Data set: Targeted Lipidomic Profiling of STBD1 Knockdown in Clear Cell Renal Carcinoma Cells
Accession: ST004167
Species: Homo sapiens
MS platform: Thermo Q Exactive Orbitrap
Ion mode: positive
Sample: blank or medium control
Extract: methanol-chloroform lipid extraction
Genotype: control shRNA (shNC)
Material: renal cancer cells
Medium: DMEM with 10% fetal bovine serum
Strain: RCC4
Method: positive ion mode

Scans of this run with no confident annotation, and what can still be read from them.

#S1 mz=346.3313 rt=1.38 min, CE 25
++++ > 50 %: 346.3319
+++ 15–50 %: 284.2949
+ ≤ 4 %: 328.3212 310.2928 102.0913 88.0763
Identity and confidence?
The ion is C20H44NO3+. This scan alone may not settle the call.

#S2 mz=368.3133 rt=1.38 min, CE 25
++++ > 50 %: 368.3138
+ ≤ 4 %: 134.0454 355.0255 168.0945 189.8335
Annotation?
The ion is C20H43NNaO3+. Another ion of the same compound would help confirm this.

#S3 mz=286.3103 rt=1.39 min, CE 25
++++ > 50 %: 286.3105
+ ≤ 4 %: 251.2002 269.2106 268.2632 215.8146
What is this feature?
Ion formula probably C18H40NO+. This scan alone may not settle the call.

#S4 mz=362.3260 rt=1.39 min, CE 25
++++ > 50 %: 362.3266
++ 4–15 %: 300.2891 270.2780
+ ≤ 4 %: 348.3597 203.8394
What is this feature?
Ion formula probably C20H44NO4+. This scan alone may not settle the call.

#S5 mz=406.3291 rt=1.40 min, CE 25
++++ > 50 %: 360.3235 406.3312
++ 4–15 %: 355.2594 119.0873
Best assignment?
Ion formula probably C23H45NNaO3+. Another ion of the same compound would help confirm this.

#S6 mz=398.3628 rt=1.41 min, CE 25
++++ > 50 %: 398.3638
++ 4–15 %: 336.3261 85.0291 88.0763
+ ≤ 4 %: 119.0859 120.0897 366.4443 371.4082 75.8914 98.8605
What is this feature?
The ion is C24H48NO3+. This scan alone may not settle the call.

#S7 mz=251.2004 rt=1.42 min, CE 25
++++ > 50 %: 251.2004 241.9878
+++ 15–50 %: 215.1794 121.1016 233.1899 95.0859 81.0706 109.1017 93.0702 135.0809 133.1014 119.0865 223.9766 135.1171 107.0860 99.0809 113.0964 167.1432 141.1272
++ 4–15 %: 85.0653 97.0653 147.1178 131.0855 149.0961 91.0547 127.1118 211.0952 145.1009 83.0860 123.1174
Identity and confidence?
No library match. Formula: undetermined. Precursor loses H2O to 233.1899, 2 H2O to 215.1794. Small ions: 135.0809 C9H11O+, 133.1014 C10H13+, 121.1016 C9H13+, 119.0865 C9H11+, 109.1017 C8H13+, 95.0859 C7H11+, 93.0702 C7H9+, 81.0706 C6H9+.

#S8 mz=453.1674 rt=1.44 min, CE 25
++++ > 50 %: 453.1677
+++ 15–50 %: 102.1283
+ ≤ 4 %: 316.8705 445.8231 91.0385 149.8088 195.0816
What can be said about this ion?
The ion is C24H30KO6+. Another ion of the same compound would help confirm this.

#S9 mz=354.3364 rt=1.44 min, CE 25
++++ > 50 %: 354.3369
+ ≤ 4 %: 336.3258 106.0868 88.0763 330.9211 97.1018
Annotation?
Main product ions: 106.0868 C4H12NO2+, 97.1018 C7H13+, 88.0763 C4H10NO+. The ion is C22H44NO2+. Estimated probability 0.99.
Ranked candidates for C22H43NO2 [M+H]+: CCCCCC=CCC=CCCCCCCCCN(CCO)CCO, p=0.43; none of these, p=0.57

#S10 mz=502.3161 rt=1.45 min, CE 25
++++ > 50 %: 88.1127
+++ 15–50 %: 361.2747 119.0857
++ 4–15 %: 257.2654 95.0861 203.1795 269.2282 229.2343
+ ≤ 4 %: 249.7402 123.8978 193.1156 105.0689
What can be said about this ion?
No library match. Formula: undetermined. Small ions: 119.0857 C9H11+, 95.0861 C7H11+, 88.1127 C5H14N+.

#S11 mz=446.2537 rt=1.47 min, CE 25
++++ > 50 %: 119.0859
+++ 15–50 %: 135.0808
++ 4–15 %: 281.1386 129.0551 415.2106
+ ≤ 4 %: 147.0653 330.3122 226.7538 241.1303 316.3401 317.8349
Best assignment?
C25H36NO6+; most likely C25H32O6 as [M+NH4]+. No structure assigned. Estimated probability 0.89.
Ranked candidates for C25H32O6 [M+NH4]+: Cc1ccc(C2OC(C(O)CO)C3OC(c4ccc(C)c(C)c4)OC(C)C3O2)cc1C, p=0.13; Cc1ccc(C2OC3COC(c4ccc(C(C)C)cc4)OC3C(C(O)CO)O2)cc1C, p=0.09; Cc1ccc(C2OCC3OC(c4ccc(C(C)C)cc4)OC(C(O)CO)C3O2)cc1C, p=0.05; none of these, p=0.73

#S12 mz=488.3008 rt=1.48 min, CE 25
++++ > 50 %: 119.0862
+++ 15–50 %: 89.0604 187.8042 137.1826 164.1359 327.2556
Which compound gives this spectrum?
Fragments: 327.2556 C19H35O4+, 119.0862 C9H11+. Ion formula probably C28H42NO6+. Estimated probability 0.61.

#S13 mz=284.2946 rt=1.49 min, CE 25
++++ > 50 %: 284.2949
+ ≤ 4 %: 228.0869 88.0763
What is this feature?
Ion formula probably C18H38NO+. This scan alone may not settle the call.

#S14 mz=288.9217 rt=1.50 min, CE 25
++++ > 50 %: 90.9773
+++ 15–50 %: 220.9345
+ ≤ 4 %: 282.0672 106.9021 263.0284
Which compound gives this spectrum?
Reads as inorganic or metal-containing ion. Estimated probability 0.65.

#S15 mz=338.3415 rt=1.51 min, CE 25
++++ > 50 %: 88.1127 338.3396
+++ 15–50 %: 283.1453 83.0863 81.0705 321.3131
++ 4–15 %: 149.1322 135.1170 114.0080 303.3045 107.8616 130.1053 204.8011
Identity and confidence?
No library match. Formula: undetermined. Small ions: 135.1170 C10H15+, 88.1127 C5H14N+, 83.0863 C6H11+, 81.0705 C6H9+.

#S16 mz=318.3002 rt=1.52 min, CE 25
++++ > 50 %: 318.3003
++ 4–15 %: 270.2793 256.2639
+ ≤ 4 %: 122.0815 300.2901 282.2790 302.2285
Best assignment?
The ion is C18H40NO3+.
